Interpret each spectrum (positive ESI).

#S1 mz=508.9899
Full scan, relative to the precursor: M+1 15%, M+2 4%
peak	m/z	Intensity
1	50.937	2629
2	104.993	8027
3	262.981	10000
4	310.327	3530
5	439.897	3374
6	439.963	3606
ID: Reads as inorganic or metal-containing ion. Confidence 0.65. Retention 0.7 min.

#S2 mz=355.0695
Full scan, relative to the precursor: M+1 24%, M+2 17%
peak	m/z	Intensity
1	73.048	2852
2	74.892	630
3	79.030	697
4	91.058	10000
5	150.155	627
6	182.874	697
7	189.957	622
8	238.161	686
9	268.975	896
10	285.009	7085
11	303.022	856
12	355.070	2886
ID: Reads as siloxane background ion. Confidence 0.95. Retention 0.7 min.

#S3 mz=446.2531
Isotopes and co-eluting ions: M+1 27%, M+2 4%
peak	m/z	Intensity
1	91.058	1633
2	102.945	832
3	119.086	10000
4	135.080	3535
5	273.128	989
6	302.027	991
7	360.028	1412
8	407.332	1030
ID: Best ion formula, uncertain: C24H33N5NaO2+. Confidence 0.53. Retention 0.8 min.
Peak assignments: 119.086 = C9H11+; 135.080 = C9H11O+; 273.128 = C20H17O+ (loss of C4H16N5NaO)

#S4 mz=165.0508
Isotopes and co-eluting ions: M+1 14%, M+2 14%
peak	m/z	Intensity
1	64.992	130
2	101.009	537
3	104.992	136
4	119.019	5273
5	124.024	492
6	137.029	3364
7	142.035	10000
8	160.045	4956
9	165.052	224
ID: Probably not a sample metabolite as such: magnesium adduct ion, MgC6H9N2O2+. Confidence 0.94. Retention 0.8 min.

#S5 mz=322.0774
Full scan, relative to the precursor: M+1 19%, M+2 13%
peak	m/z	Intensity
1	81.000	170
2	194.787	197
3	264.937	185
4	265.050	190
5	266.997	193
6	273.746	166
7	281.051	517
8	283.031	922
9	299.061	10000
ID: Reads as siloxane background ion. Confidence 0.95. Retention 0.7 min.

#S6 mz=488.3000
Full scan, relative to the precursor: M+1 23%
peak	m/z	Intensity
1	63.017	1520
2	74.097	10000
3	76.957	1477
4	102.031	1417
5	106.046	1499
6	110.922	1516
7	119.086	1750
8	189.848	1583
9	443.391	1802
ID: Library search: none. Candidate ion formulas, none certain: C28H42NO6+, score 0.31; C20H46N3O8S+, score 0.26. Retention 0.8 min.

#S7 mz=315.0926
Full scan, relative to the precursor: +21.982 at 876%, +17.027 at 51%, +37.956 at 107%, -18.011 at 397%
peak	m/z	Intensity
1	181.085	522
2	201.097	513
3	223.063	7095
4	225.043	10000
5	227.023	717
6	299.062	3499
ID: Reads as siloxane background ion. Confidence 0.95. Retention 0.7 min.

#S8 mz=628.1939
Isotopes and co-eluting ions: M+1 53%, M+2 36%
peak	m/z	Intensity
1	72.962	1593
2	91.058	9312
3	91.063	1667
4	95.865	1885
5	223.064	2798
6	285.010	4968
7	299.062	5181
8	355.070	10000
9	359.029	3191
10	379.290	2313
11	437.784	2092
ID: Reads as siloxane background ion. Confidence 0.95. Retention 0.6 min.

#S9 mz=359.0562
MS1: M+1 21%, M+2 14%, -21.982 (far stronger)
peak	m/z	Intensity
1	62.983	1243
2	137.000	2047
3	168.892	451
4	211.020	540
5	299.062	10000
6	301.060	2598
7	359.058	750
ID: Reads as siloxane background ion. Confidence 0.95. Retention 0.8 min.

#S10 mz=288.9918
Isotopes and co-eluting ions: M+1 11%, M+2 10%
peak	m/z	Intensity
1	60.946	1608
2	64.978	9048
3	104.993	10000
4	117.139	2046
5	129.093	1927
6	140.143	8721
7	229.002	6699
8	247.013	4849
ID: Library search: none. Formula: undetermined. Retention 0.7 min.

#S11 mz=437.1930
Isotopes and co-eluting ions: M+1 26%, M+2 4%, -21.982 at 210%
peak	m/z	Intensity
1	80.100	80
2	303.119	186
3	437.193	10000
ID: The ion is C24H30NaO6+. This scan alone may not settle the call. Retention 0.7 min.

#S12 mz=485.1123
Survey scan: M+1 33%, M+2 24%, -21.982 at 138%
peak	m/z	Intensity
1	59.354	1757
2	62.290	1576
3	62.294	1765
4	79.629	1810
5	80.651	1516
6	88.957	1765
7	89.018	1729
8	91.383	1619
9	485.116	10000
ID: Best ion formula, uncertain: C23H21F3N2NaO3S+. This ion alone may not settle the call. Much of the strong signal is not assigned to this ion. Retention 0.6 min.

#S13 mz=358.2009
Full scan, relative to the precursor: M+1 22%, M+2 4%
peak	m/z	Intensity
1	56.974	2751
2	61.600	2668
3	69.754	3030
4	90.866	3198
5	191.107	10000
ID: The ion is C21H28NO4+. Much of the strong signal is not assigned to this ion. Retention 0.7 min.

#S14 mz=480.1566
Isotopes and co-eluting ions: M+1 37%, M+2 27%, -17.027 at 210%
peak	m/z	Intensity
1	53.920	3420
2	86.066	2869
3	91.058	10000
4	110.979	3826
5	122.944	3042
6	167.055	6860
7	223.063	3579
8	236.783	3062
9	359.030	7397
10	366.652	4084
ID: Reads as siloxane background ion. Confidence 0.95. Retention 0.8 min.

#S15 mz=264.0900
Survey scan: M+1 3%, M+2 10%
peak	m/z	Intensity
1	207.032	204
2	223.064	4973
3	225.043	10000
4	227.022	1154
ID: Reads as siloxane background ion. Confidence 0.95. Retention 0.7 min.

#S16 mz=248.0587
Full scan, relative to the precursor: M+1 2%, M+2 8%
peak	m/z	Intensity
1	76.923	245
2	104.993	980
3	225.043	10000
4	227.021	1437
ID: Reads as siloxane background ion. Confidence 0.95. Retention 0.8 min.

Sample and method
Species: Homo sapiens
MS platform: Thermo Scientific Q Exactive Orbitrap
Study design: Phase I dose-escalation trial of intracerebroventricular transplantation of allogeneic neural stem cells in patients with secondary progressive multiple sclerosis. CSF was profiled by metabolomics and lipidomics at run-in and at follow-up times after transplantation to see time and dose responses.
Time: run-in end (before transplantation)
Clinical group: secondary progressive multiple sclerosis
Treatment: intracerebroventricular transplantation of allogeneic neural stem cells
Material: cerebrospinal fluid
Method: lipidomics positive mode
Data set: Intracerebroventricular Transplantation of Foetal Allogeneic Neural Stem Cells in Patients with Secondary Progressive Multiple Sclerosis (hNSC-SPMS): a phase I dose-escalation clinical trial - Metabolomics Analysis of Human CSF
